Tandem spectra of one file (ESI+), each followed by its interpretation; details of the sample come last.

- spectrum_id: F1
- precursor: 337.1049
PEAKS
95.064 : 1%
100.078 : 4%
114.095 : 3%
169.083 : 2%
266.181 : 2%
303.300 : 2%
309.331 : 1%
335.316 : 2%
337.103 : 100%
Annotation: Ion formula C18H18NaO5+; adduct and structure open. This ion alone may not settle the call. tR 521 s.

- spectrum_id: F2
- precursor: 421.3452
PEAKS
121.103 : 10%
159.113 : 5%
162.979 : 5%
173.137 : 10%
174.139 : 7%
175.148 : 13% <C13H19+>
180.983 : 10%
191.161 : 6%
199.148 : 8% <C15H19+>
205.197 : 5% <C15H25+>
211.147 : 6% <C16H19+>
217.157 : 98% <C15H21O+>
218.164 : 25%
219.173 : 5% <C15H23O+>
231.172 : 8% <C16H23O+>
325.254 : 5% <C23H33O+ (loss of C7H12)>
419.300 : 5%
421.342 : 100% <C30H45O+ precursor>
Annotation: Tentative composition C30H45O+. A better scan would help confirm this. tR 521 s.

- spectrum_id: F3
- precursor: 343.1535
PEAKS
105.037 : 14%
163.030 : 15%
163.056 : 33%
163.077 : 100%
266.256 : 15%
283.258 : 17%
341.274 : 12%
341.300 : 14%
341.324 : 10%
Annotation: Likely Di(propylene glycol) dibenzoate, CC(COCC(C)OC(=O)c1ccccc1)OC(=O)c1ccccc1 (C20H22O5, [M+H]+). Some main peaks are unassigned, so the spectrum may be mixed. tR 525 s.

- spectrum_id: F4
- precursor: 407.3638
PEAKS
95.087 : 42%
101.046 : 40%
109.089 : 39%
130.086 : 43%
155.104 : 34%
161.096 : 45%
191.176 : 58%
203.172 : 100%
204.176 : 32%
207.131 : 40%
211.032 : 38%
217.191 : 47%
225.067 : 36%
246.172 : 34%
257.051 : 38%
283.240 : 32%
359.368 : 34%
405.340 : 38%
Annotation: Tentative composition C30H47+. A better scan would help confirm this. Some main peaks are unassigned, so the spectrum may be mixed. tR 537 s.

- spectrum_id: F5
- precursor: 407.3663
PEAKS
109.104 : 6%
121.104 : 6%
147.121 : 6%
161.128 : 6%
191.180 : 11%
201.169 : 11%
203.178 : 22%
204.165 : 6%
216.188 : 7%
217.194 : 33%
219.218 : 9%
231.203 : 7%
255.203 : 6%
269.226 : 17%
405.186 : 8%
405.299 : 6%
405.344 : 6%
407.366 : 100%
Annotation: Tentative composition C30H47+. tR 534 s.

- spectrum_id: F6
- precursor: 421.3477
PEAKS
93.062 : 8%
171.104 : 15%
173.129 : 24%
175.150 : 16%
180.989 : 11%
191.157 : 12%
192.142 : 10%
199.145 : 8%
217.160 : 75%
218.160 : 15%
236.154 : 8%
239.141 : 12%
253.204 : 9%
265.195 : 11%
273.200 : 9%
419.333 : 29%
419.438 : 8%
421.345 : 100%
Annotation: Tentative composition C30H45O+. A better scan would help confirm this. tR 523 s.

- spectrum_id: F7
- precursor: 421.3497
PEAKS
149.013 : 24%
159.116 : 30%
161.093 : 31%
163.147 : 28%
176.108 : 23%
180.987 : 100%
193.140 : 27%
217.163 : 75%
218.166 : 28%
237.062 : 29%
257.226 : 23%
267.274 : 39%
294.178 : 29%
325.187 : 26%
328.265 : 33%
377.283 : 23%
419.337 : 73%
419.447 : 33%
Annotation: Tentative composition C30H45O+. A better scan would help confirm this. Some main peaks are unassigned, so the spectrum may be mixed. tR 525 s.

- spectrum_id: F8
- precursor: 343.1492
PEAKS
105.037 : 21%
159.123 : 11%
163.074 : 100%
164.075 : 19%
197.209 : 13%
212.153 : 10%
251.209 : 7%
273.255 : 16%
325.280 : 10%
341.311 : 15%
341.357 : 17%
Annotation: Tentative composition C20H23O5+. A better scan would help confirm this. Some main peaks are unassigned, so the spectrum may be mixed. tR 519 s.

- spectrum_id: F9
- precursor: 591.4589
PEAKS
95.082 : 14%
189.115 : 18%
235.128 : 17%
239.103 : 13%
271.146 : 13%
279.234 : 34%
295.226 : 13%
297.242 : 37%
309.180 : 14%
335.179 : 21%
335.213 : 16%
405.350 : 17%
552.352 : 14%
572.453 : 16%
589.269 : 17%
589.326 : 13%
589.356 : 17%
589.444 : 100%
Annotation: Unassigned. tR 513 s.

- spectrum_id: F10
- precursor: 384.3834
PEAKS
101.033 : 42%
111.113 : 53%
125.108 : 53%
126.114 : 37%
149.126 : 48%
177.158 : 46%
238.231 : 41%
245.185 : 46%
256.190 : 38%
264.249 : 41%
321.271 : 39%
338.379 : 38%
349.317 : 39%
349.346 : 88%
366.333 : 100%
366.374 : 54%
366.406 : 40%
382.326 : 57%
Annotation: Tentative composition C24H50NO2+. tR 538 s.

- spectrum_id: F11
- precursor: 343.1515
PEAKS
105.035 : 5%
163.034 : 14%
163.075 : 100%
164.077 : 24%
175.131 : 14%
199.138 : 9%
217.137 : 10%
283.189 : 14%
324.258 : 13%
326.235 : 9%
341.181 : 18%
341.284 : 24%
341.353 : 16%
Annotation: Likely Di(propylene glycol) dibenzoate, CC(COCC(C)OC(=O)c1ccccc1)OC(=O)c1ccccc1 (C20H22O5, [M+H]+). tR 527 s.

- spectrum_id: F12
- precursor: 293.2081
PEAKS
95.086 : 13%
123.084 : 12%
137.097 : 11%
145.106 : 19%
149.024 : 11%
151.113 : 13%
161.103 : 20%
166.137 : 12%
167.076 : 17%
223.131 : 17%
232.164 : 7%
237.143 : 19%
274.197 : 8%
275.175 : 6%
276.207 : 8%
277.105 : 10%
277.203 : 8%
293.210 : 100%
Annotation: Tentative composition C18H29O3+. A better scan would help confirm this. tR 514 s.

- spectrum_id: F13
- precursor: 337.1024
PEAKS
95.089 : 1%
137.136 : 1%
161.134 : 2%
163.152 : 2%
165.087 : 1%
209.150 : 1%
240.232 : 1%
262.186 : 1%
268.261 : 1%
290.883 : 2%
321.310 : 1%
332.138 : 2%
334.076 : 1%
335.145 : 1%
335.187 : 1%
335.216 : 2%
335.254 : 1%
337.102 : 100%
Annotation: Tentative composition C18H18NaO5+. This ion alone may not settle the call. tR 520 s.

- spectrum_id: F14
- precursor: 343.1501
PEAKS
105.034 : 68% <C7H5O+>
163.076 : 100% <C10H11O2+>
164.085 : 23%
195.068 : 12%
241.212 : 11%
247.128 : 10%
327.201 : 18%
341.264 : 4%
341.311 : 16%
Annotation: [M+H]+ of C20H22O5; best candidate, uncertain: Di(propylene glycol) dibenzoate, CC(COCC(C)OC(=O)c1ccccc1)OC(=O)c1ccccc1. A better scan would help confirm this. tR 523 s.
Structure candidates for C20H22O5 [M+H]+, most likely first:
70% Di(propylene glycol) dibenzoate, CC(COCC(C)OC(=O)c1ccccc1)OC(=O)c1ccccc1
6% 2-(2-benzoyloxypropoxy)propyl benzoate, CC(COC(=O)c1ccccc1)OCC(C)OC(=O)c1ccccc1
24% not listed

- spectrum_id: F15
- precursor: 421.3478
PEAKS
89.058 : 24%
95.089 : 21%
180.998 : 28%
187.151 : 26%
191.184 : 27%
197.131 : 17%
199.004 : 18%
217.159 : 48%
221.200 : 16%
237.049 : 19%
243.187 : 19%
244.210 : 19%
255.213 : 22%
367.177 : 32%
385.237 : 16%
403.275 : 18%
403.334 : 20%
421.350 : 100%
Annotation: Tentative composition C30H45O+. A better scan would help confirm this. Some main peaks are unassigned, so the spectrum may be mixed. tR 515 s.

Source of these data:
Source given for the study: environmental samples
Acquired on: maXis
Study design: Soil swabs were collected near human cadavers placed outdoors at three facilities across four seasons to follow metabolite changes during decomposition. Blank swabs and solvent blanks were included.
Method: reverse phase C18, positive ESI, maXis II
Treatment: cadaver decomposition
Setting: semi-arid steppe facility
Material: soil swab near human cadaver
Study: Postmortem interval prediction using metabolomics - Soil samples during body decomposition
